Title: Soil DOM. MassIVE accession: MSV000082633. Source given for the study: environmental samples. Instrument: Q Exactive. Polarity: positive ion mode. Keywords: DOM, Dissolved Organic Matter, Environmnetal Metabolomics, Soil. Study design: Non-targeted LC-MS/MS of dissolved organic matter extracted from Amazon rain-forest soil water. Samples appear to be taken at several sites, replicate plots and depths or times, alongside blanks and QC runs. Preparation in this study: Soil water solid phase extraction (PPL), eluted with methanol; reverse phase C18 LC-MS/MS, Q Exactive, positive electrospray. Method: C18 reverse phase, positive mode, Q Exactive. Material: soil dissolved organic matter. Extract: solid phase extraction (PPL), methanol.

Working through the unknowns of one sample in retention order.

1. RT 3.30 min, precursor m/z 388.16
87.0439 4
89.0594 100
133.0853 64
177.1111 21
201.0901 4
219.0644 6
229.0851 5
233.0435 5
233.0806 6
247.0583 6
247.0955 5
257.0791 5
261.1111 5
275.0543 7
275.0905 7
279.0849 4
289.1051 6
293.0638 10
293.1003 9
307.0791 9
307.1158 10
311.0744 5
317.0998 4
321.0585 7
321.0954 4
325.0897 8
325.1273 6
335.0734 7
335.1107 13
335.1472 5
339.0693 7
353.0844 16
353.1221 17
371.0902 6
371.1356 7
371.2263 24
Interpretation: By mass alone: 133.0853 C6H13O3+, 89.0594 C4H9O2+. No confident formula. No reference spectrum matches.

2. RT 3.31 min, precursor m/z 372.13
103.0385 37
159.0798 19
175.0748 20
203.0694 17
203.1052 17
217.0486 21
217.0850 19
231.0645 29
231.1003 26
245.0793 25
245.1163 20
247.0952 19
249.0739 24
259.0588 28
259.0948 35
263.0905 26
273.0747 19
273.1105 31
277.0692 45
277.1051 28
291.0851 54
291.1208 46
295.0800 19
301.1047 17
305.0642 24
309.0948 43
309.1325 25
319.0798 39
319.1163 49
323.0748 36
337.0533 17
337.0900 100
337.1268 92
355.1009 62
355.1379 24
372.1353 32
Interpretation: By mass alone: 103.0385 C4H7O3+. No confident formula. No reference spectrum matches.

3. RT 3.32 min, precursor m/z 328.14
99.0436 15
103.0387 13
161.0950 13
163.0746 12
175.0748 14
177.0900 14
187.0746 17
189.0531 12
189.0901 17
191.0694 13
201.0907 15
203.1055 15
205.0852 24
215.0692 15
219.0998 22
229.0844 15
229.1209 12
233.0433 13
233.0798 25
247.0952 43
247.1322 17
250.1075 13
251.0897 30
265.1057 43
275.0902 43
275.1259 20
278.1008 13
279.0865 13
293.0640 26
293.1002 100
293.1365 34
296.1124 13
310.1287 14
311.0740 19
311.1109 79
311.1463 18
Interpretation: By mass alone: 103.0387 C4H7O3+, 99.0436 C5H7O2+. No confident formula. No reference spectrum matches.

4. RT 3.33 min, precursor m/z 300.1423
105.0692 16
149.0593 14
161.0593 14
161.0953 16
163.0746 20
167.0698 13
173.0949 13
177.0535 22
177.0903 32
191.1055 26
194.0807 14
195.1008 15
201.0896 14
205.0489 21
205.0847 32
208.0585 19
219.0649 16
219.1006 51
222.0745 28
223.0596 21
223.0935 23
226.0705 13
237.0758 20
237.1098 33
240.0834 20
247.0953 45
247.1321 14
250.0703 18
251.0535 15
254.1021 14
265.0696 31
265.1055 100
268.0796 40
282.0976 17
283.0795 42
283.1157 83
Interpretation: By mass alone: 167.0698 C9H11O3+, 105.0692 C8H9+. No confident formula. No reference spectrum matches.

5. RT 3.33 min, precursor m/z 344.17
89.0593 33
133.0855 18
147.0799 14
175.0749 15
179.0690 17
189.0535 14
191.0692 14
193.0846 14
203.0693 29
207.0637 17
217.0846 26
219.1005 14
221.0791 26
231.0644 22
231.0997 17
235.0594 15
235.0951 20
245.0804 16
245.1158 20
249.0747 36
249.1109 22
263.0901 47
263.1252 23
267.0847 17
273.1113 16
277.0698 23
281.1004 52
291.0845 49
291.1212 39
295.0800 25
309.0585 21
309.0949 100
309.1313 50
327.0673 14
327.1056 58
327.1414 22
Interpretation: By mass alone: 133.0855 C6H13O3+, 89.0593 C4H9O2+. No confident formula. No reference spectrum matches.

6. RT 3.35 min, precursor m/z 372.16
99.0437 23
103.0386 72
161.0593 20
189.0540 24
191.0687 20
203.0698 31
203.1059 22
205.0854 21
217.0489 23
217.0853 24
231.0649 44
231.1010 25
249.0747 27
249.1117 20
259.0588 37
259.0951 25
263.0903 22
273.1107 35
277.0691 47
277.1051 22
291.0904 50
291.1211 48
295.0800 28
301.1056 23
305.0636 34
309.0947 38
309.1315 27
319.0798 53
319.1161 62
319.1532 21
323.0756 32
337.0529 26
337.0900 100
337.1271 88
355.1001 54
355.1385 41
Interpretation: Probably not a sample metabolite as such: calcium adduct ion, CaC17H31NO3Cl+. Confidence 0.54.

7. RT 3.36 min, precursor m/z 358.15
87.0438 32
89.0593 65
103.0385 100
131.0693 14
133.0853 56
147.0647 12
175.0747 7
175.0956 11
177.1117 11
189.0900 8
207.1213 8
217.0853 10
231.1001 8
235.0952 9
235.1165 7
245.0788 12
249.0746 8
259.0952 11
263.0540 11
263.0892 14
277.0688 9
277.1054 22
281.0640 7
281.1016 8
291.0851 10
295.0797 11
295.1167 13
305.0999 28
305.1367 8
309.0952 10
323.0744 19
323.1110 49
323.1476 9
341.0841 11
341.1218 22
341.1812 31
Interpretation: By mass alone: 147.0647 C6H11O4+, 133.0853 C6H13O3+, 131.0693 C6H11O3+, 103.0385 C4H7O3+, 89.0593 C4H9O2+, 87.0438 C4H7O2+. No confident formula. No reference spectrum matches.

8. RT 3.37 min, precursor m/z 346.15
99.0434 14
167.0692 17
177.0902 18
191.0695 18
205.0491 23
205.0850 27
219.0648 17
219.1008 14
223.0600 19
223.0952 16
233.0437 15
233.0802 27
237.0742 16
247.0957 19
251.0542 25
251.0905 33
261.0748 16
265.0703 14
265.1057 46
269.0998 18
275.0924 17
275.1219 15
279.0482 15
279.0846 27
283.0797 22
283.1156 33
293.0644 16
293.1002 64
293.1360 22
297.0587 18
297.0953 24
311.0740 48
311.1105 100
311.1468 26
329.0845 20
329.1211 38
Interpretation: By mass alone: 99.0434 C5H7O2+. No confident formula. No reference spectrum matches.
